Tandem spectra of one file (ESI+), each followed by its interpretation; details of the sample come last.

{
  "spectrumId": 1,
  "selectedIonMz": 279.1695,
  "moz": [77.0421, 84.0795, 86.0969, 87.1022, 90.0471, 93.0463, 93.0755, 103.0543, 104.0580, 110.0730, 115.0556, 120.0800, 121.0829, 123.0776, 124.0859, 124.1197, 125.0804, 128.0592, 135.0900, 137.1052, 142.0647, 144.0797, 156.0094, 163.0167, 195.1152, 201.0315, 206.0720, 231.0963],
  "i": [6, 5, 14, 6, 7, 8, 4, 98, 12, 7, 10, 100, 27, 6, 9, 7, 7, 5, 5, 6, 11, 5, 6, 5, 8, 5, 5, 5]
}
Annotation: C15H23N2O3+; most likely C15H22N2O3 as [M+H]+. No structure assigned. Likely class: Carboxylic acids and derivatives. Estimated probability 0.88. Elutes at 201 s.
Peaks: m/z 84.0795 C5H10N+; m/z 86.0969 C5H12N+; m/z 103.0543 C8H7+; m/z 120.0800 C8H10N+; m/z 142.0647 C10H8N+; m/z 144.0797 C10H10N+
Chance of each structure for C15H22N2O3 [M+H]+: H-Phe-Leu-OH, CC(C)CC(NC(=O)C(N)Cc1ccccc1)C(=O)O 0.14; Phenylalanylisoleucine, CCC(C)C(NC(=O)C(N)Cc1ccccc1)C(=O)O 0.05; none of these 0.81

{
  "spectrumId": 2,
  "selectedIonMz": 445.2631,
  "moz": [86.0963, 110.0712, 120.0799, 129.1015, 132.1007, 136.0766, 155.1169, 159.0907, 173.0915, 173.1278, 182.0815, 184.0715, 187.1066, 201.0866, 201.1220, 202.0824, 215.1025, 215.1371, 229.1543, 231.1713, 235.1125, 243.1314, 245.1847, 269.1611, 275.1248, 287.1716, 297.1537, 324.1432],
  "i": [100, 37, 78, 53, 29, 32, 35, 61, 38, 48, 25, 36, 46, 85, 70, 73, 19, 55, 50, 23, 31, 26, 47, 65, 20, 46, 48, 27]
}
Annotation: Small ions: 173.1278 C8H17N2O2+, 173.0915 C7H13N2O3+, 159.0907 C10H11N2+, 155.1169 C8H15N2O+, 129.1015 C6H13N2O+, 120.0799 C8H10N+, 110.0712 C5H8N3+, 86.0963 C5H12N+. Elutes at 202 s.

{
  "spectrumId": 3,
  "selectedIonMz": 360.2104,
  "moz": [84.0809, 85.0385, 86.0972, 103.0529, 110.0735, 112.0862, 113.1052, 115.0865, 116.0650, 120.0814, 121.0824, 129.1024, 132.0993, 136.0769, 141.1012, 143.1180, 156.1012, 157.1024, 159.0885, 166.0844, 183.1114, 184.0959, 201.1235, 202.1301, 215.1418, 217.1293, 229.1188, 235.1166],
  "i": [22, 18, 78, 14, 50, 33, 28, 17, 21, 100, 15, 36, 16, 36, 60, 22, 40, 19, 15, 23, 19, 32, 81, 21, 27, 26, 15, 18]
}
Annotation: Ion formula probably C16H30N3O6+. This scan alone may not settle the call. Estimated probability 0.53. Elutes at 203 s.
Peaks: m/z 84.0809 C5H10N+; m/z 85.0385 C3H5N2O+; m/z 112.0862 C5H10N3+; m/z 115.0865 C5H11N2O+; m/z 120.0814 C8H10N+; m/z 129.1024 C6H13N2O+; m/z 141.1012 C7H13N2O+; m/z 143.1180 C7H15N2O+; m/z 156.1012 C8H14NO2+; m/z 183.1114 C9H15N2O2+; m/z 184.0959 C9H14NO3+; m/z 201.1235 C9H17N2O3+; m/z 215.1418 C15H19O+; m/z 235.1166 C10H19O6+

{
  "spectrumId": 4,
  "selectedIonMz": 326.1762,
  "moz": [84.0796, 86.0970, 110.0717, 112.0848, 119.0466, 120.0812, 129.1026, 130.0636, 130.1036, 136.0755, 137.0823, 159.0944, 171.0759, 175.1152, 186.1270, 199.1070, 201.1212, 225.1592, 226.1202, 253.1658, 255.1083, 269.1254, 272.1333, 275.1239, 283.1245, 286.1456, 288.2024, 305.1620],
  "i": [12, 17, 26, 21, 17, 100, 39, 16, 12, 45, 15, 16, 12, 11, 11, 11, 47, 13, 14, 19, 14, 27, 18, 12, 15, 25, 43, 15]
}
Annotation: Small ions: 136.0755 C8H10NO+. Elutes at 203 s.

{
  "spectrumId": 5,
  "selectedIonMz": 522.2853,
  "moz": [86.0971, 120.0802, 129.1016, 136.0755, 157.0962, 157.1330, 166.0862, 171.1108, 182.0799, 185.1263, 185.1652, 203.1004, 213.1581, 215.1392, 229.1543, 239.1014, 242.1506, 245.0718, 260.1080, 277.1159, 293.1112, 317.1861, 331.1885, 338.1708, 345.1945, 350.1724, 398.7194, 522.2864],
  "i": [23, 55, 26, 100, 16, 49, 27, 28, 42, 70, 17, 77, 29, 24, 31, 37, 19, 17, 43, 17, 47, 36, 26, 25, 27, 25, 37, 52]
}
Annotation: Small ions: 166.0862 C9H12NO2+, 157.1330 C8H17N2O+, 157.0962 C7H13N2O2+, 136.0755 C8H10NO+, 129.1016 C6H13N2O+, 120.0802 C8H10N+. Elutes at 204 s.

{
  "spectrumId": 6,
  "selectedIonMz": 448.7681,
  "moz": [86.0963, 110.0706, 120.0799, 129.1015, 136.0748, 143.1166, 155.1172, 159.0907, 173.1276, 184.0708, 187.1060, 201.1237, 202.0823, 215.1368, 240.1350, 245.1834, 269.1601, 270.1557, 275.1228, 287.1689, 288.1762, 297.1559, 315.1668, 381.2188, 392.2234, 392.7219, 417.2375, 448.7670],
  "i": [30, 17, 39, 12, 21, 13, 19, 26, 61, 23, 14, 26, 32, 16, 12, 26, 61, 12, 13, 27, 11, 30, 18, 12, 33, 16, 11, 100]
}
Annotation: Small ions: 173.1276 C8H17N2O2+, 159.0907 C10H11N2+, 155.1172 C8H15N2O+, 136.0748 C8H10NO+, 129.1015 C6H13N2O+, 120.0799 C8H10N+, 110.0706 C5H8N3+, 86.0963 C5H12N+. Elutes at 204 s.

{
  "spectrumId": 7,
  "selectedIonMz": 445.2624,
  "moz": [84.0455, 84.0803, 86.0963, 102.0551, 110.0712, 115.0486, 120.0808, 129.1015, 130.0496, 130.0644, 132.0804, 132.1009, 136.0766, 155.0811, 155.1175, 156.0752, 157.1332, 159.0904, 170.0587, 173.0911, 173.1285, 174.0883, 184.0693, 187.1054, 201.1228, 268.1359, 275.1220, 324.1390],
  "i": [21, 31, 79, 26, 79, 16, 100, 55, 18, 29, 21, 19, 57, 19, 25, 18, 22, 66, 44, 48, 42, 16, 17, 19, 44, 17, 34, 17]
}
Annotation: Small ions: 173.0911 C7H13N2O3+, 157.1332 C8H17N2O+, 155.1175 C8H15N2O+, 155.0811 C7H11N2O2+, 132.0804 C9H10N+, 130.0644 C9H8N+, 130.0496 C5H8NO3+, 129.1015 C6H13N2O+, 120.0808 C8H10N+, 110.0712 C5H8N3+, 102.0551 C4H8NO2+, 86.0963 C5H12N+, 84.0803 C5H10N+. Elutes at 205 s.

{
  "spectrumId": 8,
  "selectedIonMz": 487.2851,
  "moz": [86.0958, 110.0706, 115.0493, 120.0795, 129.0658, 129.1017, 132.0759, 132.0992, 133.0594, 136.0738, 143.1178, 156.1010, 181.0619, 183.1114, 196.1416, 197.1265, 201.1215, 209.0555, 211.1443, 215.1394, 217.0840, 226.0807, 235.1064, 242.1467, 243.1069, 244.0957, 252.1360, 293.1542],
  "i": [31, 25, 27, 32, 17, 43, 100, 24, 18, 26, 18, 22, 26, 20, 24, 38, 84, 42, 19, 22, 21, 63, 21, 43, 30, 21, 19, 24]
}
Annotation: Ion formula probably C21H39N6O7+. Estimated probability 0.69. Elutes at 205 s.
Peaks: m/z 86.0958 C5H12N+; m/z 110.0706 C5H8N3+; m/z 115.0493 C4H7N2O2+; m/z 120.0795 C8H10N+; m/z 129.0658 C5H9N2O2+; m/z 129.1017 C6H13N2O+; m/z 132.0759 C4H10N3O2+; m/z 133.0594 C4H9N2O3+; m/z 136.0738 C6H8N4+•; m/z 143.1178 C7H15N2O+; m/z 156.1010 C8H14NO2+; m/z 181.0619 C11H7N3+•; m/z 183.1114 C9H15N2O2+; m/z 196.1416 C8H16N6+•; m/z 197.1265 C8H15N5O+•; m/z 211.1443 C11H19N2O2+; m/z 217.0840 C11H11N3O2+•; m/z 226.0807 C9H12N3O4+; m/z 235.1064 C12H15N2O3+; m/z 244.0957 C14H14NO3+; m/z 252.1360 C15H16N4+•

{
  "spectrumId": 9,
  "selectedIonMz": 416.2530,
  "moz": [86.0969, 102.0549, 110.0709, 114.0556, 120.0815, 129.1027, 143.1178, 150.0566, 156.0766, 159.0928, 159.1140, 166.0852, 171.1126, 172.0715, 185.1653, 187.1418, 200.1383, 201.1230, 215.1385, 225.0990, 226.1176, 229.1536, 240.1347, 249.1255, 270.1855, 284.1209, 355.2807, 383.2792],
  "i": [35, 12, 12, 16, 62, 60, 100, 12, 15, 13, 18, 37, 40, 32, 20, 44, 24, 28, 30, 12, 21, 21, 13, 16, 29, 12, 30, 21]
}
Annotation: Small ions: 172.0715 C6H10N3O3+, 171.1126 C8H15N2O2+, 156.0766 C6H10N3O2+, 143.1178 C7H15N2O+, 110.0709 C5H8N3+, 102.0549 C4H8NO2+. Elutes at 205 s.

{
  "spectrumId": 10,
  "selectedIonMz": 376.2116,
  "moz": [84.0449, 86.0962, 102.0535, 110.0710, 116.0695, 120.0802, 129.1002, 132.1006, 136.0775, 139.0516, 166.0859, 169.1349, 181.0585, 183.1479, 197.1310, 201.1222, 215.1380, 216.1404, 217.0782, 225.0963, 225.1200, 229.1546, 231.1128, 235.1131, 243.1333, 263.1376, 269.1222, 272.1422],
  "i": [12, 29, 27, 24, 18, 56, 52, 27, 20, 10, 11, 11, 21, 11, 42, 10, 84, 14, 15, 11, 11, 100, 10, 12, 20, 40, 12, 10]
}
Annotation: Small ions: 166.0859 C9H12NO2+, 120.0802 C8H10N+, 110.0710 C5H8N3+, 86.0962 C5H12N+. Elutes at 208 s.

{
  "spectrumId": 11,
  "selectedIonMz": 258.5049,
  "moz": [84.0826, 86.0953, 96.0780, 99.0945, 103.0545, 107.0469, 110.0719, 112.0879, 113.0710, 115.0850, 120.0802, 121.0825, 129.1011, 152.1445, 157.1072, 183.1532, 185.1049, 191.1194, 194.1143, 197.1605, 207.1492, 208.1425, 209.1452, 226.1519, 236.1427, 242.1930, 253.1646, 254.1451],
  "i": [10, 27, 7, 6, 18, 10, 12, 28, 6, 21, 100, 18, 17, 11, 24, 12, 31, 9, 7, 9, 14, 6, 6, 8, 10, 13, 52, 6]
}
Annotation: Unknown. Elutes at 209 s.

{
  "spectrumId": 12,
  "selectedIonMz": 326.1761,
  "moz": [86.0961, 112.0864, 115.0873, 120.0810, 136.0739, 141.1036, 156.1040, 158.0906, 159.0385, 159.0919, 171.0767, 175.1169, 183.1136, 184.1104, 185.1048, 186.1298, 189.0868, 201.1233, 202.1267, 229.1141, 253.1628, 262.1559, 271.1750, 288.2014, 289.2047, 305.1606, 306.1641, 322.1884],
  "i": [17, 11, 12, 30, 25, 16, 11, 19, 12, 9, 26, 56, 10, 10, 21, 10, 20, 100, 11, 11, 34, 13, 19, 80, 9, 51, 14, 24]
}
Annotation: Small ions: 112.0864 C5H10N3+, 86.0961 C5H12N+. Elutes at 209 s.

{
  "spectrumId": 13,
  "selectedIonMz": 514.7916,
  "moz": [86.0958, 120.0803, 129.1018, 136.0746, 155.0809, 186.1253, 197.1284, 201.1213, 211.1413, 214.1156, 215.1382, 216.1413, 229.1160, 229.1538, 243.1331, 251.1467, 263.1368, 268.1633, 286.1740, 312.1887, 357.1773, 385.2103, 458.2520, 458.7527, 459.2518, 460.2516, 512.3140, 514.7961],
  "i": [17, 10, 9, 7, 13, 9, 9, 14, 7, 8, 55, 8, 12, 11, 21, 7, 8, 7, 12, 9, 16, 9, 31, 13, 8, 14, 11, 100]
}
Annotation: Small ions: 155.0809 C7H11N2O2+, 129.1018 C6H13N2O+, 120.0803 C8H10N+, 86.0958 C5H12N+. Elutes at 210 s.

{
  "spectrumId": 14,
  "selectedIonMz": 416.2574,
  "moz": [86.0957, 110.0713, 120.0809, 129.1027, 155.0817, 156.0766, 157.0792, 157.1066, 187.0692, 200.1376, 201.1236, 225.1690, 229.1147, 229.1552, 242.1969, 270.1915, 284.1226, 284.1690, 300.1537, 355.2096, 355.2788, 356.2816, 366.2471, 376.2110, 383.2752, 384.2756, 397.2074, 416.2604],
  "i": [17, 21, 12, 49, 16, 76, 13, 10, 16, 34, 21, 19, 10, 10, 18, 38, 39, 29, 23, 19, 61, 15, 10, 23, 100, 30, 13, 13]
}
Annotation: Small ions: 156.0766 C6H10N3O2+, 120.0809 C8H10N+, 110.0713 C5H8N3+, 86.0957 C5H12N+. Elutes at 211 s.

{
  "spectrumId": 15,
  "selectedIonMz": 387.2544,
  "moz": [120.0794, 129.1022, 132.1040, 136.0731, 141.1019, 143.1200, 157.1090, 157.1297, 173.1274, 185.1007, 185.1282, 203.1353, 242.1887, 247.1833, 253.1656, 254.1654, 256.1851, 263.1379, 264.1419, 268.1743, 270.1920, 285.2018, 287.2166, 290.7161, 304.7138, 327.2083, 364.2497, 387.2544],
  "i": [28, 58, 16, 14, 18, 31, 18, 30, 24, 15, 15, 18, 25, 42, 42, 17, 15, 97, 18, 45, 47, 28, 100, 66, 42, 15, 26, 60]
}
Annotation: Small ions: 173.1274 C8H17N2O2+, 141.1019 C7H13N2O+, 129.1022 C6H13N2O+. Elutes at 211 s.

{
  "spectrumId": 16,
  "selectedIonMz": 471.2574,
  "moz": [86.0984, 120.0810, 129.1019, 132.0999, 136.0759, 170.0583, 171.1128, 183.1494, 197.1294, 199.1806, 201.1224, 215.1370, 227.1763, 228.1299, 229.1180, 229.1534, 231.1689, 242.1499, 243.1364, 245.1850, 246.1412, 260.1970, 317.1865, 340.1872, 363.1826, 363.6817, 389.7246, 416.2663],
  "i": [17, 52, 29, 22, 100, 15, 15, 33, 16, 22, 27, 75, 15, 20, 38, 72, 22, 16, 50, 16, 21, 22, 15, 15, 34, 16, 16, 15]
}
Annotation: Small ions: 171.1128 C8H15N2O2+, 129.1019 C6H13N2O+. Elutes at 211 s.

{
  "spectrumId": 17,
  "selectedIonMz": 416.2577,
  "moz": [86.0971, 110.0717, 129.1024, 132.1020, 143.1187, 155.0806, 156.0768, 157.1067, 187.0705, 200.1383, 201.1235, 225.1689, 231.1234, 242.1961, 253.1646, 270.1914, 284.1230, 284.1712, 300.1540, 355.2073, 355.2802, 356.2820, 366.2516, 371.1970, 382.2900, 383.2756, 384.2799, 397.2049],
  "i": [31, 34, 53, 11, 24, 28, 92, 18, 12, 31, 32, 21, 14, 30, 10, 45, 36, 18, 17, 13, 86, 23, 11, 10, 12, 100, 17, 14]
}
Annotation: Small ions: 155.0806 C7H11N2O2+. Elutes at 212 s.

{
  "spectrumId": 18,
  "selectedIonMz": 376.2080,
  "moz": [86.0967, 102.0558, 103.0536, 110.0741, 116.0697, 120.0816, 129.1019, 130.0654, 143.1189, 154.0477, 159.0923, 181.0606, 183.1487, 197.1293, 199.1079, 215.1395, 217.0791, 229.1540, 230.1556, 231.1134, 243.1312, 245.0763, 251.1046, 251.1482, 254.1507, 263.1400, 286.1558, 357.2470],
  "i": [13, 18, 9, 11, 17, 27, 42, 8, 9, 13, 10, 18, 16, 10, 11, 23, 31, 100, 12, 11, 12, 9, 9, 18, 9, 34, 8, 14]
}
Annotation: Small ions: 129.1019 C6H13N2O+, 103.0536 C8H7+. Elutes at 212 s.

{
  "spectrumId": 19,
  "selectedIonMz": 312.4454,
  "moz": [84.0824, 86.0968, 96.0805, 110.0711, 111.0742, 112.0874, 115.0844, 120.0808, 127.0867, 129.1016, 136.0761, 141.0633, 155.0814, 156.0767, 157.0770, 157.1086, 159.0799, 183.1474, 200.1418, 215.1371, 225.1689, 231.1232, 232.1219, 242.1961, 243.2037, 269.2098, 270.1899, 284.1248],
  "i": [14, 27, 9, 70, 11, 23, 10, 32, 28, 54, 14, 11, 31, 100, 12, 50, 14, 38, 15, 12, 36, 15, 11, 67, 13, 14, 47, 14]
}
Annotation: Small ions: 110.0711 C5H8N3+, 96.0805 C6H10N+. Elutes at 212 s.

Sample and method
Species: Homo sapiens
Mass spectrometer: maXis
Preparation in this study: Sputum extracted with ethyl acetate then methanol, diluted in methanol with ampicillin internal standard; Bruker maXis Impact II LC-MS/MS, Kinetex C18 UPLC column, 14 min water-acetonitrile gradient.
Sample: material: sputum; clinical group: cystic fibrosis; method: Bruker maXis Impact II, C18 reversed-phase LC-MS/MS; extract: ethyl acetate and methanol
Project: Longitudinal CF Sputum Samples
MassIVE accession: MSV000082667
